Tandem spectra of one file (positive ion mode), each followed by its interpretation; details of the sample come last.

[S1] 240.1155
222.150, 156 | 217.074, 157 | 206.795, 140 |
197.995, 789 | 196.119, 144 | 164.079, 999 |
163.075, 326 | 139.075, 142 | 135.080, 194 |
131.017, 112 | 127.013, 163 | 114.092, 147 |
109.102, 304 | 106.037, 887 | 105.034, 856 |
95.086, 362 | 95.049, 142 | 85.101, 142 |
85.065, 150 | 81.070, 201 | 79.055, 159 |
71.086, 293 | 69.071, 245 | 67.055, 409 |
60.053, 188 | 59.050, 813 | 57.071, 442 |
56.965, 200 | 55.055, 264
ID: Tentative composition C13H19ClNO+. The call may need more than this one scan. It comes off at 346 s.
Peak formulas, by exact mass: 135.080 C9H11O+ loss of C4H8ClN | 114.092 C6H12NO+ loss of C7H7Cl | 109.102 C8H13+ loss of C5H6ClNO | 105.034 C7H5O+ loss of C6H14ClN | 95.086 C7H11+ loss of C6H8ClNO | 95.049 C6H7O+ loss of C7H12ClN | 85.101 C6H13+ loss of C7H6ClNO | 85.065 C5H9O+ loss of C8H10ClN | 81.070 C6H9+ loss of C7H10ClNO | 79.055 C6H7+ loss of C7H12ClNO | 71.086 C5H11+ loss of C8H8ClNO | 69.071 C5H9+ loss of C8H10ClNO | 67.055 C5H7+ loss of C8H12ClNO | 59.050 C3H7O+ loss of C10H12ClN | 57.071 C4H9+ loss of C9H10ClNO | 55.055 C4H7+ loss of C9H12ClNO

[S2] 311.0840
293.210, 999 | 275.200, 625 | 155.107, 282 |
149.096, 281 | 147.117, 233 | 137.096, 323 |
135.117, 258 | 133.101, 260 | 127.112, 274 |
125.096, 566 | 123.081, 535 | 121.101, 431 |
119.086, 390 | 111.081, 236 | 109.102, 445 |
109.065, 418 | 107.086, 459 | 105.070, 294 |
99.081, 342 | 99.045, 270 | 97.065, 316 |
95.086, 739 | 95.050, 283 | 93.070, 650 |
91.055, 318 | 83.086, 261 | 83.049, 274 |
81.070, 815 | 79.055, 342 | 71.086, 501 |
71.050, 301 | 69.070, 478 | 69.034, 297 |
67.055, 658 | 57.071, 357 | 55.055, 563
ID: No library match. No confident formula. Fragments with one fitting formula: 119.086 C9H11+, 109.102 C8H13+, 107.086 C8H11+, 105.070 C8H9+, 99.045 C5H7O2+, 95.086 C7H11+, 93.070 C7H9+, 91.055 C7H7+, 83.086 C6H11+, 81.070 C6H9+, 79.055 C6H7+, 71.086 C5H11+, 71.050 C4H7O+, 69.070 C5H9+, 69.034 C4H5O+, 67.055 C5H7+, 57.071 C4H9+, 55.055 C4H7+. It comes off at 348 s.

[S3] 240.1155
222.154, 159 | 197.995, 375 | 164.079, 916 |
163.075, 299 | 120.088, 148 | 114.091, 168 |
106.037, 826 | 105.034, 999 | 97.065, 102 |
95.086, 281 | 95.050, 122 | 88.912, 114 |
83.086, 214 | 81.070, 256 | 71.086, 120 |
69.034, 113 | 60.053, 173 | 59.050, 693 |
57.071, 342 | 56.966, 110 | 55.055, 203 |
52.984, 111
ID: Tentative composition C13H19ClNO+. The call may need more than this one scan. It comes off at 348 s.
Peak formulas, by exact mass: 114.091 C6H12NO+ loss of C7H7Cl | 105.034 C7H5O+ loss of C6H14ClN | 97.065 C6H9O+ loss of C7H10ClN | 95.086 C7H11+ loss of C6H8ClNO | 95.050 C6H7O+ loss of C7H12ClN | 83.086 C6H11+ loss of C7H8ClNO | 81.070 C6H9+ loss of C7H10ClNO | 71.086 C5H11+ loss of C8H8ClNO | 69.034 C4H5O+ loss of C9H14ClN | 59.050 C3H7O+ loss of C10H12ClN | 57.071 C4H9+ loss of C9H10ClNO | 55.055 C4H7+ loss of C9H12ClNO

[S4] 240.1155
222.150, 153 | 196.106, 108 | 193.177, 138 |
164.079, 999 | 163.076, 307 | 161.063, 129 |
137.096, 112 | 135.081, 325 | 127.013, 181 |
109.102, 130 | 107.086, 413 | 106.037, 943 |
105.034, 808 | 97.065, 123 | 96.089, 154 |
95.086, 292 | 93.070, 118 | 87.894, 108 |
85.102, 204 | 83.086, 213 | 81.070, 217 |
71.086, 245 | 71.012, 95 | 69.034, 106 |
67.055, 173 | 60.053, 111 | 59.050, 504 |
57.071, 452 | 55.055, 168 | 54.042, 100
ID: Tentative composition C13H19ClNO+. The call may need more than this one scan. It comes off at 344 s.
Peak formulas, by exact mass: 137.096 C9H13O+ loss of C4H6ClN | 135.081 C9H11O+ loss of C4H8ClN | 109.102 C8H13+ loss of C5H6ClNO | 107.086 C8H11+ loss of C5H8ClNO | 105.034 C7H5O+ loss of C6H14ClN | 97.065 C6H9O+ loss of C7H10ClN | 95.086 C7H11+ loss of C6H8ClNO | 93.070 C7H9+ loss of C6H10ClNO | 85.102 C6H13+ loss of C7H6ClNO | 83.086 C6H11+ loss of C7H8ClNO | 81.070 C6H9+ loss of C7H10ClNO | 71.086 C5H11+ loss of C8H8ClNO | 69.034 C4H5O+ loss of C9H14ClN | 67.055 C5H7+ loss of C8H12ClNO | 59.050 C3H7O+ loss of C10H12ClN | 57.071 C4H9+ loss of C9H10ClNO | 55.055 C4H7+ loss of C9H12ClNO

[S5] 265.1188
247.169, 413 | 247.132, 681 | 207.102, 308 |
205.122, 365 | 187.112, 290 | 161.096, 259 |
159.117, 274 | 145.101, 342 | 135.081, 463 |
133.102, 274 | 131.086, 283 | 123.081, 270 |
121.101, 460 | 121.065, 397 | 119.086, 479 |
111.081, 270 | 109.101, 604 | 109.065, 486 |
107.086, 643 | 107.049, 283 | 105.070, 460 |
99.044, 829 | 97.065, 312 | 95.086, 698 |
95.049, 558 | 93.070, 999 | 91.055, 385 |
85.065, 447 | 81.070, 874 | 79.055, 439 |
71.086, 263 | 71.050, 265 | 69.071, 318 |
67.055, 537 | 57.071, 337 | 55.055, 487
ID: Tentative composition C13H17N2O4+. This scan alone may not settle the call. It comes off at 347 s.
Peak formulas, by exact mass: 207.102 C12H15O3+ loss of CH2N2O | 161.096 C11H13O+ loss of C2H4N2O3 | 159.117 C12H15+ loss of CH2N2O4 | 145.101 C11H13+ loss of C2H4N2O4 | 135.081 C9H11O+ loss of C4H6N2O3 | 133.102 C10H13+ loss of C3H4N2O4 | 131.086 C10H11+ loss of C3H6N2O4 | 123.081 C8H11O+ loss of C5H6N2O3 | 121.101 C9H13+ loss of C4H4N2O4 | 121.065 C8H9O+ loss of C5H8N2O3 | 119.086 C9H11+ loss of C4H6N2O4 | 111.081 C7H11O+ loss of C6H6N2O3 | 109.101 C8H13+ loss of C5H4N2O4 | 109.065 C7H9O+ loss of C6H8N2O3 | 107.086 C8H11+ loss of C5H6N2O4 | 107.049 C7H7O+ loss of C6H10N2O3 | 105.070 C8H9+ loss of C5H8N2O4 | 99.044 C5H7O2+ loss of C8H10N2O2 | 97.065 C6H9O+ loss of C7H8N2O3 | 95.086 C7H11+ loss of C6H6N2O4 | 95.049 C6H7O+ loss of C7H10N2O3 | 93.070 C7H9+ loss of C6H8N2O4 | 91.055 C7H7+ loss of C6H10N2O4 | 85.065 C5H9O+ loss of C8H8N2O3 | 81.070 C6H9+ loss of C7H8N2O4 | 79.055 C6H7+ loss of C7H10N2O4 | 71.086 C5H11+ loss of C8H6N2O4 | 71.050 C4H7O+ loss of C9H10N2O3 | 69.071 C5H9+ loss of C8H8N2O4 | 67.055 C5H7+ loss of C8H10N2O4 | 57.071 C4H9+ | 55.055 C4H7+
Structure candidates for C13H16N2O4 [M+H]+, most likely first: Phenylacetylglutamine, NC(=O)CCC(NC(=O)Cc1ccccc1)C(=O)O 18% | other 82%

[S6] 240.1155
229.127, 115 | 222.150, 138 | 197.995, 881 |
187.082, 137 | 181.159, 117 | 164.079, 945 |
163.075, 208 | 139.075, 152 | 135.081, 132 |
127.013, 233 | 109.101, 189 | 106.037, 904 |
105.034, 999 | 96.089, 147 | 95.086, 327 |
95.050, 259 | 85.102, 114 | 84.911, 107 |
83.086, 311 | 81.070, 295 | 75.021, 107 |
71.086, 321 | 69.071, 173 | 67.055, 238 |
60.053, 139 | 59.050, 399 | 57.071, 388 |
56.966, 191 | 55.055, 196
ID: Tentative composition C13H19ClNO+. The call may need more than this one scan. It comes off at 346 s.
Peak formulas, by exact mass: 135.081 C9H11O+ loss of C4H8ClN | 109.101 C8H13+ loss of C5H6ClNO | 105.034 C7H5O+ loss of C6H14ClN | 95.086 C7H11+ loss of C6H8ClNO | 95.050 C6H7O+ loss of C7H12ClN | 85.102 C6H13+ loss of C7H6ClNO | 83.086 C6H11+ loss of C7H8ClNO | 81.070 C6H9+ loss of C7H10ClNO | 71.086 C5H11+ loss of C8H8ClNO | 69.071 C5H9+ loss of C8H10ClNO | 67.055 C5H7+ loss of C8H12ClNO | 59.050 C3H7O+ loss of C10H12ClN | 57.071 C4H9+ loss of C9H10ClNO | 55.055 C4H7+ loss of C9H12ClNO

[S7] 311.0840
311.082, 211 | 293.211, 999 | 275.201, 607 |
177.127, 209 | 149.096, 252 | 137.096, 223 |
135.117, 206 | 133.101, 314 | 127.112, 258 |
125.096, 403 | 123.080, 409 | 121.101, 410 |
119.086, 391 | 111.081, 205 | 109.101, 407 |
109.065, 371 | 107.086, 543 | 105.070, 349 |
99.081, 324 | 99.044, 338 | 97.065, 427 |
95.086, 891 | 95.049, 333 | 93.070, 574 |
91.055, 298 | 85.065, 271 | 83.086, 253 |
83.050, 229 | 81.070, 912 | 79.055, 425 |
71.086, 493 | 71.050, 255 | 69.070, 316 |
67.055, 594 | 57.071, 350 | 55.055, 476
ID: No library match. No confident formula. Fragments with one fitting formula: 119.086 C9H11+, 109.101 C8H13+, 107.086 C8H11+, 105.070 C8H9+, 95.086 C7H11+, 93.070 C7H9+, 91.055 C7H7+, 83.086 C6H11+, 83.050 C5H7O+, 81.070 C6H9+, 79.055 C6H7+, 71.086 C5H11+, 71.050 C4H7O+, 69.070 C5H9+, 67.055 C5H7+, 57.071 C4H9+, 55.055 C4H7+. It comes off at 347 s.

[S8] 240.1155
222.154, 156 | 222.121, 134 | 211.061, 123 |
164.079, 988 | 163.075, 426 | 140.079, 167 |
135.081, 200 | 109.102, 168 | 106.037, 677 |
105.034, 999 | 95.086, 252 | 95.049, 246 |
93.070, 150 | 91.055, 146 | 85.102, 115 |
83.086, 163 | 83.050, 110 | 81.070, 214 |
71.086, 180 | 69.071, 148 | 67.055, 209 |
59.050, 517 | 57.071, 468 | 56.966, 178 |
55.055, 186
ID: Tentative composition C13H19ClNO+. It comes off at 345 s.
Peak formulas, by exact mass: 135.081 C9H11O+ loss of C4H8ClN | 109.102 C8H13+ loss of C5H6ClNO | 105.034 C7H5O+ loss of C6H14ClN | 95.086 C7H11+ loss of C6H8ClNO | 95.049 C6H7O+ loss of C7H12ClN | 93.070 C7H9+ loss of C6H10ClNO | 91.055 C7H7+ loss of C6H12ClNO | 85.102 C6H13+ loss of C7H6ClNO | 83.086 C6H11+ loss of C7H8ClNO | 83.050 C5H7O+ loss of C8H12ClN | 81.070 C6H9+ loss of C7H10ClNO | 71.086 C5H11+ loss of C8H8ClNO | 69.071 C5H9+ loss of C8H10ClNO | 67.055 C5H7+ loss of C8H12ClNO | 59.050 C3H7O+ loss of C10H12ClN | 57.071 C4H9+ loss of C9H10ClNO | 55.055 C4H7+ loss of C9H12ClNO
Structure candidates for C13H18ClNO [M+H]+, most likely first: N-(6-chlorohexyl)benzamide, O=C(NCCCCCCCl)c1ccccc1 32% | other 68%

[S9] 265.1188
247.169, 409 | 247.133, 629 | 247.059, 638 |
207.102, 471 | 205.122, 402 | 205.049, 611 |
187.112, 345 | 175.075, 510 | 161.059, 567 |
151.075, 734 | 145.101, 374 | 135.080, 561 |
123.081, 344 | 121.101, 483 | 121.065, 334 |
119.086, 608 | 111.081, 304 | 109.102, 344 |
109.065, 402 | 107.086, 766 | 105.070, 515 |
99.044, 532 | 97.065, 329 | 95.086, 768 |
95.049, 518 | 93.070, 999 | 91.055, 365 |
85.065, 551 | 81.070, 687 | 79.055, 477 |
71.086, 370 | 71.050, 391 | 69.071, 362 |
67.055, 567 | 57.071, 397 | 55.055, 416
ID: Tentative composition C13H17N2O4+. This scan alone may not settle the call. It comes off at 345 s.
Peak formulas, by exact mass: 207.102 C12H15O3+ loss of CH2N2O | 205.049 C11H9O4+ loss of C2H8N2 | 175.075 C11H11O2+ loss of C2H6N2O2 | 161.059 C10H9O2+ loss of C3H8N2O2 | 151.075 C9H11O2+ loss of C4H6N2O2 | 145.101 C11H13+ loss of C2H4N2O4 | 135.080 C9H11O+ loss of C4H6N2O3 | 123.081 C8H11O+ loss of C5H6N2O3 | 121.101 C9H13+ loss of C4H4N2O4 | 121.065 C8H9O+ loss of C5H8N2O3 | 119.086 C9H11+ loss of C4H6N2O4 | 111.081 C7H11O+ loss of C6H6N2O3 | 109.102 C8H13+ loss of C5H4N2O4 | 109.065 C7H9O+ loss of C6H8N2O3 | 107.086 C8H11+ loss of C5H6N2O4 | 105.070 C8H9+ loss of C5H8N2O4 | 99.044 C5H7O2+ loss of C8H10N2O2 | 97.065 C6H9O+ loss of C7H8N2O3 | 95.086 C7H11+ loss of C6H6N2O4 | 95.049 C6H7O+ loss of C7H10N2O3 | 93.070 C7H9+ loss of C6H8N2O4 | 91.055 C7H7+ loss of C6H10N2O4 | 85.065 C5H9O+ loss of C8H8N2O3 | 81.070 C6H9+ loss of C7H8N2O4 | 79.055 C6H7+ loss of C7H10N2O4 | 71.086 C5H11+ loss of C8H6N2O4 | 71.050 C4H7O+ loss of C9H10N2O3 | 69.071 C5H9+ loss of C8H8N2O4 | 67.055 C5H7+ loss of C8H10N2O4 | 57.071 C4H9+ | 55.055 C4H7+
Structure candidates for C13H16N2O4 [M+H]+, most likely first: Phenylacetylglutamine, NC(=O)CCC(NC(=O)Cc1ccccc1)C(=O)O 18% | other 82%

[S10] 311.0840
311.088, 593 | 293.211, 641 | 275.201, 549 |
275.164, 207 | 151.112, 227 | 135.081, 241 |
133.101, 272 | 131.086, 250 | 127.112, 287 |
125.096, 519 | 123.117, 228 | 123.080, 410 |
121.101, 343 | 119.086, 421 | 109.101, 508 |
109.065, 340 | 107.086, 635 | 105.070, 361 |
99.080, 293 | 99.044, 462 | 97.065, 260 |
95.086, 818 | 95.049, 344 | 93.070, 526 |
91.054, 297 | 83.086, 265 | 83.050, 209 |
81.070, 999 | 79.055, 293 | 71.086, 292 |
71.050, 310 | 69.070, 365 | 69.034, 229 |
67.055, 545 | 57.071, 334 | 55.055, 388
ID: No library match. No confident formula. Fragments with one fitting formula: 131.086 C10H11+, 119.086 C9H11+, 109.101 C8H13+, 107.086 C8H11+, 105.070 C8H9+, 95.086 C7H11+, 93.070 C7H9+, 91.054 C7H7+, 83.086 C6H11+, 83.050 C5H7O+, 81.070 C6H9+, 79.055 C6H7+, 71.086 C5H11+, 71.050 C4H7O+, 69.070 C5H9+, 69.034 C4H5O+, 67.055 C5H7+, 57.071 C4H9+, 55.055 C4H7+. It comes off at 344 s.

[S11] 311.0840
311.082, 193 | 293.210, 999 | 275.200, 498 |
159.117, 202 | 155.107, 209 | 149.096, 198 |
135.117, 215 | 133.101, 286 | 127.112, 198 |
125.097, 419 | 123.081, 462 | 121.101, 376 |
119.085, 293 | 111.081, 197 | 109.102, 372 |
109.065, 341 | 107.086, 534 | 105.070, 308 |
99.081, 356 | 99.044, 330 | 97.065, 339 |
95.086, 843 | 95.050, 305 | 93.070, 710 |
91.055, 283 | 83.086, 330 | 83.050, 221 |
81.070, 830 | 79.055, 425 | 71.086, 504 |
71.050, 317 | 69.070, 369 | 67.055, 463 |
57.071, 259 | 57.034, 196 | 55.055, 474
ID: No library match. No confident formula. Fragments with one fitting formula: 119.085 C9H11+, 109.102 C8H13+, 107.086 C8H11+, 105.070 C8H9+, 99.081 C6H11O+, 95.086 C7H11+, 93.070 C7H9+, 91.055 C7H7+, 83.086 C6H11+, 81.070 C6H9+, 79.055 C6H7+, 71.086 C5H11+, 71.050 C4H7O+, 69.070 C5H9+, 67.055 C5H7+, 57.071 C4H9+, 57.034 C3H5O+, 55.055 C4H7+. It comes off at 348 s.

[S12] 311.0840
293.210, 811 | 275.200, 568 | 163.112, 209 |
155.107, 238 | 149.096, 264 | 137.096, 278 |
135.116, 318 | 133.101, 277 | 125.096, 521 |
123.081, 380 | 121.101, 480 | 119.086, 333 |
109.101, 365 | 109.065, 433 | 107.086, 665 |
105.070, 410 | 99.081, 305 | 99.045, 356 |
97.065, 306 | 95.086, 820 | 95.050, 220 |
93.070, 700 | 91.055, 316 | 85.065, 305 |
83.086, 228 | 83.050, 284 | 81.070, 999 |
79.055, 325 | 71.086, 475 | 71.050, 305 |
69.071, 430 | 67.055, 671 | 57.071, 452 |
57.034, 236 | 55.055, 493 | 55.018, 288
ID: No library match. No confident formula. Fragments with one fitting formula: 119.086 C9H11+, 109.101 C8H13+, 107.086 C8H11+, 105.070 C8H9+, 97.065 C6H9O+, 95.086 C7H11+, 93.070 C7H9+, 91.055 C7H7+, 83.086 C6H11+, 81.070 C6H9+, 79.055 C6H7+, 71.086 C5H11+, 71.050 C4H7O+, 69.071 C5H9+, 67.055 C5H7+, 57.071 C4H9+, 57.034 C3H5O+, 55.055 C4H7+, 55.018 C3H3O+. It comes off at 346 s.

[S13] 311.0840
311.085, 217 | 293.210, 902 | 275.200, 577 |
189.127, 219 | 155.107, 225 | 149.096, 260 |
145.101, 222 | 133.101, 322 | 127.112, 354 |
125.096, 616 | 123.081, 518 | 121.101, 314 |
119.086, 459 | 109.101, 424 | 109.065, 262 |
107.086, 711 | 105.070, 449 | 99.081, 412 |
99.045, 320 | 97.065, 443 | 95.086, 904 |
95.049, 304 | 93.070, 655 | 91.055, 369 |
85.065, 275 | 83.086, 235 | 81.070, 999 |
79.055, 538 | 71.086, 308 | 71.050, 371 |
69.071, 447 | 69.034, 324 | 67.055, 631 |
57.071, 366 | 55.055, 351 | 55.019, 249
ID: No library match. No confident formula. Fragments with one fitting formula: 145.101 C11H13+, 119.086 C9H11+, 109.101 C8H13+, 107.086 C8H11+, 105.070 C8H9+, 95.086 C7H11+, 93.070 C7H9+, 91.055 C7H7+, 83.086 C6H11+, 81.070 C6H9+, 79.055 C6H7+, 71.086 C5H11+, 71.050 C4H7O+, 69.071 C5H9+, 69.034 C4H5O+, 67.055 C5H7+, 57.071 C4H9+, 55.055 C4H7+, 55.019 C3H3O+. It comes off at 346 s.

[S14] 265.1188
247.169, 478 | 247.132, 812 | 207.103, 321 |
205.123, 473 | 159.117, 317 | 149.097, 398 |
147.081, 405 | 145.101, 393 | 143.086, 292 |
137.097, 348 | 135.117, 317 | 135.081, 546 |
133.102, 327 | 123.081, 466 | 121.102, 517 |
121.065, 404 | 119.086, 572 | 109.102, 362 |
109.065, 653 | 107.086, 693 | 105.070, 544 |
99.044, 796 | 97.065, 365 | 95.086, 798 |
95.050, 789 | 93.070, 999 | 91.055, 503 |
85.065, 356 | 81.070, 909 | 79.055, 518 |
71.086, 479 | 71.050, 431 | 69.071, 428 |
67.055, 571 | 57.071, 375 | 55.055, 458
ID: Tentative composition C13H17N2O4+. This scan alone may not settle the call. It comes off at 347 s.
Peak formulas, by exact mass: 207.103 C12H15O3+ loss of CH2N2O | 159.117 C12H15+ loss of CH2N2O4 | 149.097 C10H13O+ loss of C3H4N2O3 | 147.081 C10H11O+ loss of C3H6N2O3 | 145.101 C11H13+ loss of C2H4N2O4 | 143.086 C11H11+ loss of C2H6N2O4 | 137.097 C9H13O+ loss of C4H4N2O3 | 135.117 C10H15+ loss of C3H2N2O4 | 135.081 C9H11O+ loss of C4H6N2O3 | 133.102 C10H13+ loss of C3H4N2O4 | 123.081 C8H11O+ loss of C5H6N2O3 | 121.102 C9H13+ loss of C4H4N2O4 | 121.065 C8H9O+ loss of C5H8N2O3 | 119.086 C9H11+ loss of C4H6N2O4 | 109.102 C8H13+ loss of C5H4N2O4 | 109.065 C7H9O+ loss of C6H8N2O3 | 107.086 C8H11+ loss of C5H6N2O4 | 105.070 C8H9+ loss of C5H8N2O4 | 99.044 C5H7O2+ loss of C8H10N2O2 | 97.065 C6H9O+ loss of C7H8N2O3 | 95.086 C7H11+ loss of C6H6N2O4 | 95.050 C6H7O+ loss of C7H10N2O3 | 93.070 C7H9+ loss of C6H8N2O4 | 91.055 C7H7+ loss of C6H10N2O4 | 85.065 C5H9O+ loss of C8H8N2O3 | 81.070 C6H9+ loss of C7H8N2O4 | 79.055 C6H7+ loss of C7H10N2O4 | 71.086 C5H11+ loss of C8H6N2O4 | 71.050 C4H7O+ loss of C9H10N2O3 | 69.071 C5H9+ loss of C8H8N2O4 | 67.055 C5H7+ loss of C8H10N2O4 | 57.071 C4H9+ | 55.055 C4H7+
Structure candidates for C13H16N2O4 [M+H]+, most likely first: Phenylacetylglutamine, NC(=O)CCC(NC(=O)Cc1ccccc1)C(=O)O 18% | other 82%

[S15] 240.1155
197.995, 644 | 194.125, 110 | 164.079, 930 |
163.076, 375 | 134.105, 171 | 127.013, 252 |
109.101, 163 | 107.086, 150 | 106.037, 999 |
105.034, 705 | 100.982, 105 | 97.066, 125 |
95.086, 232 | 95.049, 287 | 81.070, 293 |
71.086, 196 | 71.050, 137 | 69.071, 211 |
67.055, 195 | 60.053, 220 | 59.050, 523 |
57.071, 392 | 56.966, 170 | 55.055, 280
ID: Tentative composition C13H19ClNO+. The call may need more than this one scan. It comes off at 347 s.
Peak formulas, by exact mass: 109.101 C8H13+ loss of C5H6ClNO | 107.086 C8H11+ loss of C5H8ClNO | 105.034 C7H5O+ loss of C6H14ClN | 97.066 C6H9O+ loss of C7H10ClN | 95.086 C7H11+ loss of C6H8ClNO | 95.049 C6H7O+ loss of C7H12ClN | 81.070 C6H9+ loss of C7H10ClNO | 71.086 C5H11+ loss of C8H8ClNO | 71.050 C4H7O+ loss of C9H12ClN | 69.071 C5H9+ loss of C8H10ClNO | 67.055 C5H7+ loss of C8H12ClNO | 59.050 C3H7O+ loss of C10H12ClN | 57.071 C4H9+ loss of C9H10ClNO | 55.055 C4H7+ loss of C9H12ClNO

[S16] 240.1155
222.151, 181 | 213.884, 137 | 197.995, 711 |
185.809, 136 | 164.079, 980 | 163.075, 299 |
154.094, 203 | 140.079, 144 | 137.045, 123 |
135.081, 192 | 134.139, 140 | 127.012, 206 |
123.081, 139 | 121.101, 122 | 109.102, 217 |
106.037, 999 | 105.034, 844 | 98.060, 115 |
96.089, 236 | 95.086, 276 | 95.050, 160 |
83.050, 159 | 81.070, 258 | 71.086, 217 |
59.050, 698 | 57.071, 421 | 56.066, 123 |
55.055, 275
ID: Tentative composition C13H19ClNO+. The call may need more than this one scan. It comes off at 345 s.
Peak formulas, by exact mass: 135.081 C9H11O+ loss of C4H8ClN | 123.081 C8H11O+ loss of C5H8ClN | 121.101 C9H13+ loss of C4H6ClNO | 109.102 C8H13+ loss of C5H6ClNO | 105.034 C7H5O+ loss of C6H14ClN | 98.060 C5H8NO+ loss of C8H11Cl | 95.086 C7H11+ loss of C6H8ClNO | 95.050 C6H7O+ loss of C7H12ClN | 83.050 C5H7O+ loss of C8H12ClN | 81.070 C6H9+ loss of C7H10ClNO | 71.086 C5H11+ loss of C8H8ClNO | 59.050 C3H7O+ loss of C10H12ClN | 57.071 C4H9+ loss of C9H10ClNO | 55.055 C4H7+ loss of C9H12ClNO

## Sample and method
Source given for the study: chemicals
Instrument: Q Exactive Plus
Study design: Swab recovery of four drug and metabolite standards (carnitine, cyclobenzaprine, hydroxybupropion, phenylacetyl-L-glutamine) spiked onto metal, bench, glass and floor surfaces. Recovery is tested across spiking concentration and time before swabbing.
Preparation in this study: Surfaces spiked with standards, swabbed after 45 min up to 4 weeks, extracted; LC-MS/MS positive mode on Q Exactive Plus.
Dose: 50 uM
Setting: Glass surface
Time: 45 min
Material: carnitine
Project: Swabbing Project Massive Documents data
Repository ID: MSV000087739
